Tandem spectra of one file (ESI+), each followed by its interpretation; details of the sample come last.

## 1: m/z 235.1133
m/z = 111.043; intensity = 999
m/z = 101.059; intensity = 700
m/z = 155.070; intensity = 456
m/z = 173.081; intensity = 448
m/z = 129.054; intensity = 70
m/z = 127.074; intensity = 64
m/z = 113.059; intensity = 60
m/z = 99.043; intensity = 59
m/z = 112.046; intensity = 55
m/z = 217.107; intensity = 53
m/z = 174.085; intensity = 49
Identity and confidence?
Ion formula probably C10H19O6+. A better scan would help confirm this. Estimated probability 0.71. RT 222 s.
Possible structures for C10H18O6 [M+H]+ (probability): 0.33 6-[2-(2-hydroxyethoxy)ethoxy]-6-oxohexanoic acid, O=C(O)CCCCC(=O)OCCOCCO | 0.11 bis(2-hydroxyethyl) hexanedioate, O=C(CCCCC(=O)OCCO)OCCO | 0.56 something else
Peaks: m/z 99.043 C5H7O2+ | m/z 101.059 C5H9O2+ | m/z 111.043 C6H7O2+ | m/z 113.059 C6H9O2+ | m/z 127.074 C7H11O2+ | m/z 129.054 C6H9O3+ | m/z 155.070 C8H11O3+ (C2H8O3 lost) | m/z 173.081 C8H13O4+ (C2H6O2 lost) | m/z 217.107 C10H17O5+ (H2O lost)

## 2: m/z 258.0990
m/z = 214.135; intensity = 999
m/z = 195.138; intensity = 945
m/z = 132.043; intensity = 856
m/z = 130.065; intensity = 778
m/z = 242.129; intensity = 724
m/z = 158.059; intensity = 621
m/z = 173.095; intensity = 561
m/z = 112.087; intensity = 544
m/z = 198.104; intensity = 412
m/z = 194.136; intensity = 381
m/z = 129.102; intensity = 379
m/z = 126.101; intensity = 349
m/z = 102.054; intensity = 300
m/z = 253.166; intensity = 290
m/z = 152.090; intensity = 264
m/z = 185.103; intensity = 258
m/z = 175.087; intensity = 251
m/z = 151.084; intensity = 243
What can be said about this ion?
Fragments with one fitting formula: 102.054 C4H8NO2+. RT 223 s.

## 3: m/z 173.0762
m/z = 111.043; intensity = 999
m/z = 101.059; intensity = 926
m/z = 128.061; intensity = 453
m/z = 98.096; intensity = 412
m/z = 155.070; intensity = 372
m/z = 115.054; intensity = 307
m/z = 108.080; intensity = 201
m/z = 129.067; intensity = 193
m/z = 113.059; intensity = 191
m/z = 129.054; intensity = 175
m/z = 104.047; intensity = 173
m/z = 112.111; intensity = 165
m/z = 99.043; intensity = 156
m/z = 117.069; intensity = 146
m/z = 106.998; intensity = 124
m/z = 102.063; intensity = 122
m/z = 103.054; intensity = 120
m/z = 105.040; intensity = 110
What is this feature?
No confident match or formula. RT 226 s.

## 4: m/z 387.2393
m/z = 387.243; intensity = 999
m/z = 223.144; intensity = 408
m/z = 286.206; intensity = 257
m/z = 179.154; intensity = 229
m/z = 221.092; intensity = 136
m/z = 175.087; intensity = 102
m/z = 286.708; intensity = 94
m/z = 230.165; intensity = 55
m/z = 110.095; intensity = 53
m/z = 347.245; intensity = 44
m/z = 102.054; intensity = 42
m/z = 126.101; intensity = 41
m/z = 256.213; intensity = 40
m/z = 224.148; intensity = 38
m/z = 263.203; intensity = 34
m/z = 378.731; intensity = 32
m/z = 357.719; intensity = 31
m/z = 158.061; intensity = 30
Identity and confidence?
Fragments with one fitting formula: 102.054 C4H8NO2+. RT 227 s.

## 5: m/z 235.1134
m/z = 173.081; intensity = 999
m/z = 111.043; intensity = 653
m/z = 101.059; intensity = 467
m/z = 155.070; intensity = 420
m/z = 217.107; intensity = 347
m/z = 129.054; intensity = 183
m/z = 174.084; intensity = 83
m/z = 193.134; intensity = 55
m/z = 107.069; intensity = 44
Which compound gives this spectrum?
[M+H]+ of C10H18O6; best candidate, uncertain: 6-[2-(2-hydroxyethoxy)ethoxy]-6-oxohexanoic acid, O=C(O)CCCCC(=O)OCCOCCO. Class: Hydroxy acids and derivatives. Estimated probability 0.52. RT 227 s.
Possible structures for C10H18O6 [M+H]+ (probability): 0.52 6-[2-(2-hydroxyethoxy)ethoxy]-6-oxohexanoic acid, O=C(O)CCCCC(=O)OCCOCCO | 0.18 bis(2-hydroxyethyl) hexanedioate, O=C(CCCCC(=O)OCCO)OCCO | 0.30 something else
Peaks: m/z 101.059 C5H9O2+ | m/z 107.069 C4H11O3+ | m/z 111.043 C6H7O2+ | m/z 129.054 C6H9O3+ | m/z 155.070 C8H11O3+ (C2H8O3 lost) | m/z 173.081 C8H13O4+ (C2H6O2 lost) | m/z 217.107 C10H17O5+ (H2O lost)

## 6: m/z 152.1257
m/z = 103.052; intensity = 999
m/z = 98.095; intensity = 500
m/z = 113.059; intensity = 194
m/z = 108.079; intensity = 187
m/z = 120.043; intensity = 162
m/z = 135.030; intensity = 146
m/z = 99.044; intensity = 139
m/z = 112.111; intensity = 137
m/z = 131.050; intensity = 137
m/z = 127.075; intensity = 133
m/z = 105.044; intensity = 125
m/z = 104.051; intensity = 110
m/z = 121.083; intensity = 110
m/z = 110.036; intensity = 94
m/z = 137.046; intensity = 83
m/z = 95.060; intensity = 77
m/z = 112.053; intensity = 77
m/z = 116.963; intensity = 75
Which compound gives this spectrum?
Losses from the precursor: CH5N to 121.083, 3 H2O to 98.095. RT 234 s.

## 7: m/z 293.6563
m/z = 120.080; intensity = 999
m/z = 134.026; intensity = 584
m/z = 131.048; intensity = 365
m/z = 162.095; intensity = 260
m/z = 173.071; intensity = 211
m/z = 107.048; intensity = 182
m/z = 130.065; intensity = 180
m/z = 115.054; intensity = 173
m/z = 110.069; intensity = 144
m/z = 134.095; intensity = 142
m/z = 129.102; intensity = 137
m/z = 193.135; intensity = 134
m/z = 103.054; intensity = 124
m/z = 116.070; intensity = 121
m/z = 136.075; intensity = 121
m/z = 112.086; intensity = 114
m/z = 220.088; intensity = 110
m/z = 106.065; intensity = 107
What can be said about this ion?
No annotation. RT 234 s.

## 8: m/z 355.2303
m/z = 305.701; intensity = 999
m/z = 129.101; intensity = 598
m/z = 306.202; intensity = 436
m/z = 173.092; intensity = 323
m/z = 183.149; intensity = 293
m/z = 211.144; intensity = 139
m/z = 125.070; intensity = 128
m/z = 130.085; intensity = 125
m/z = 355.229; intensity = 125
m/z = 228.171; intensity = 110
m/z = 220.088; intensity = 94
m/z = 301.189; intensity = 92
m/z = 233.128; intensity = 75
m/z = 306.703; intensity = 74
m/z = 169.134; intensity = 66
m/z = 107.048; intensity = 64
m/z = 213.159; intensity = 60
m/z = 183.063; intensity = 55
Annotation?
Ion formula probably C17H31N4O4+. This ion alone may not settle the call. Estimated probability 0.60. RT 237 s.
Peaks: m/z 107.048 C7H7O+ | m/z 125.070 C6H9N2O+ | m/z 129.101 C6H13N2O+ | m/z 130.085 C6H12NO2+ | m/z 169.134 C9H17N2O+ | m/z 173.092 C7H13N2O3+ | m/z 183.149 C10H19N2O+ | m/z 211.144 C11H19N2O2+ | m/z 213.159 C11H21N2O2+ | m/z 301.189 C13H25N4O4+ (C4H6 lost) | m/z 355.229 precursor

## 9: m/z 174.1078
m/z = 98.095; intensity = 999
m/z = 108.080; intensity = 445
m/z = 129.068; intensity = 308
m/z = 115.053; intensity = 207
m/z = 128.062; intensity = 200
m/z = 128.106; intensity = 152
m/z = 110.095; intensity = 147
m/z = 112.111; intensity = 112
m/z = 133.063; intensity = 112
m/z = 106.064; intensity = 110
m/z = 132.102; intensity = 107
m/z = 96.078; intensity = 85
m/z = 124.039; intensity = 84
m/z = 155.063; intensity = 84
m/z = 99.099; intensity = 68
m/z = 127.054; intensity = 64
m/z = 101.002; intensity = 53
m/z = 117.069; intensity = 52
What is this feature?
No confident match or formula. RT 238 s.

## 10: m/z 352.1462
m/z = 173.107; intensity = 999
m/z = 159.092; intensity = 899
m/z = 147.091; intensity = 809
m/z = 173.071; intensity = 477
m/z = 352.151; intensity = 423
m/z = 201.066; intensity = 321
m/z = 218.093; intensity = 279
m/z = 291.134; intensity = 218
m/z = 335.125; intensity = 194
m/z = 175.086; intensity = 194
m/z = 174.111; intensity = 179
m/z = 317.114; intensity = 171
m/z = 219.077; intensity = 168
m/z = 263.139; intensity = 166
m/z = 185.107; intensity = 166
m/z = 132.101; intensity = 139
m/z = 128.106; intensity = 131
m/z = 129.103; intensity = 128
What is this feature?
[M+H]+ of C16H21N3O6; best candidate, uncertain: Cc1cc2nc(C(N)=O)c(=O)n(CC(O)C(O)C(O)CO)c2cc1C. Estimated probability 0.60. RT 246 s.
Possible structures for C16H21N3O6 [M+H]+ (probability): 0.60 Cc1cc2nc(C(N)=O)c(=O)n(CC(O)C(O)C(O)CO)c2cc1C | 0.08 Cc1ccc2nc(C(N)=O)c(=O)n(CC(O)C(O)C(O)CO)c2c1C | 0.32 something else
Peaks: m/z 128.106 C7H14NO+ | m/z 129.103 C6H13N2O+ | m/z 132.101 C6H14NO2+ | m/z 147.091 C9H11N2+ | m/z 159.092 C10H11N2+ | m/z 173.071 C10H9N2O+ | m/z 173.107 C11H13N2+ | m/z 175.086 C10H11N2O+ | m/z 185.107 C12H13N2+ | m/z 201.066 C11H9N2O2+ | m/z 219.077 C11H11N2O3+ | m/z 263.139 C14H19N2O3+ (C2H3NO3 lost) | m/z 291.134 C15H19N2O4+ (CH3NO2 lost) | m/z 317.114 C16H17N2O5+ (H2O + NH3 lost) | m/z 335.125 C16H19N2O6+ (NH3 lost) | m/z 352.151 precursor

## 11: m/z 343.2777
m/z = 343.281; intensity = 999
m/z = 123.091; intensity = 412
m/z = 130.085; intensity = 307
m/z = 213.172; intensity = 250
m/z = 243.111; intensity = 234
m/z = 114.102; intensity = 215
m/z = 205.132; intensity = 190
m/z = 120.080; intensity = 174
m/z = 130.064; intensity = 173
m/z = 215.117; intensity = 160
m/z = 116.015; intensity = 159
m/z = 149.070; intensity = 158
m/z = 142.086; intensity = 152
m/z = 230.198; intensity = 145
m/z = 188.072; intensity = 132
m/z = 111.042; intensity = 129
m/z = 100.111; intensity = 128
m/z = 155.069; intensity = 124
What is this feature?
Fragments with one fitting formula: 100.111 C6H14N+. RT 257 s.

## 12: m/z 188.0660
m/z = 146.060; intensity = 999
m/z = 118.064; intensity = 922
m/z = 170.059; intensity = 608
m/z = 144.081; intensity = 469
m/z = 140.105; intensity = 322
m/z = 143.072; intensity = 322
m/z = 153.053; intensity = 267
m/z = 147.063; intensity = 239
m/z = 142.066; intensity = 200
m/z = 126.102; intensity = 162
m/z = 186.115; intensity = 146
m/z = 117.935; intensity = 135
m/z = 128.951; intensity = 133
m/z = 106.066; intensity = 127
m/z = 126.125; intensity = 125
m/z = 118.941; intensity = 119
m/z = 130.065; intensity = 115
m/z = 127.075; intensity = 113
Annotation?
Ion formula probably C9H11NNaO2+. This ion alone may not settle the call. RT 265 s.

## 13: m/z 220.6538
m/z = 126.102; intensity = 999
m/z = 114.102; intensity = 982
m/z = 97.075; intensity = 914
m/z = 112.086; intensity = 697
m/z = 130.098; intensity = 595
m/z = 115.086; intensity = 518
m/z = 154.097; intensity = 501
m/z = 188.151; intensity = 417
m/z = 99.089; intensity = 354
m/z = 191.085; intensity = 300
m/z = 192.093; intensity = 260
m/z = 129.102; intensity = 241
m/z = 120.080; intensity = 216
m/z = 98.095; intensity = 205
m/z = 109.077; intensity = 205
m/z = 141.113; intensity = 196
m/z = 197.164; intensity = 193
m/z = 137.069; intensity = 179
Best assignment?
No confident match or formula. RT 269 s.

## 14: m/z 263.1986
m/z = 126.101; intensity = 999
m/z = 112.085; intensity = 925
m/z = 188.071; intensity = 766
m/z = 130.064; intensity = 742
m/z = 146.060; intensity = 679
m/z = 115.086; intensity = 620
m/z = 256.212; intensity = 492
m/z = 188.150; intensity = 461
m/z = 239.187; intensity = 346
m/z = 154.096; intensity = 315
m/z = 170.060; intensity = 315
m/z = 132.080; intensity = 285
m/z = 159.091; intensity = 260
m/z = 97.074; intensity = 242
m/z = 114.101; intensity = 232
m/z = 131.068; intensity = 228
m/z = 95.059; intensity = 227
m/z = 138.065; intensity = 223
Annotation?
Fragments with one fitting formula: 115.086 C5H11N2O+. RT 270 s.

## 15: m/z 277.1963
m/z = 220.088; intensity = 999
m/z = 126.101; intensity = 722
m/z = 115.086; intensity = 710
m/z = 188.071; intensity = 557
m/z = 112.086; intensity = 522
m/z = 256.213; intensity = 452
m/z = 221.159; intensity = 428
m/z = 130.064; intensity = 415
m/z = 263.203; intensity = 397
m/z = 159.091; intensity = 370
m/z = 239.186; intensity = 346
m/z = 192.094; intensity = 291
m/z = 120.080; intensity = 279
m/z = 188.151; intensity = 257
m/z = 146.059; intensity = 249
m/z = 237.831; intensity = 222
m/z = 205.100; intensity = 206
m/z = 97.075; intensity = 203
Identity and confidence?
Fragments with one fitting formula: 115.086 C5H11N2O+. RT 272 s.

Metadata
Sample origin: Photorhabdus or Xenorhabdus
Mass spectrometer: impact
Preparation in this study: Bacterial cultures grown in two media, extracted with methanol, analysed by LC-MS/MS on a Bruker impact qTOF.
Run details: method: Bruker impact qTOF LC-MS/MS; extract: methanol; material: bacterial culture extract
Project: PhotoXeno Thai screen
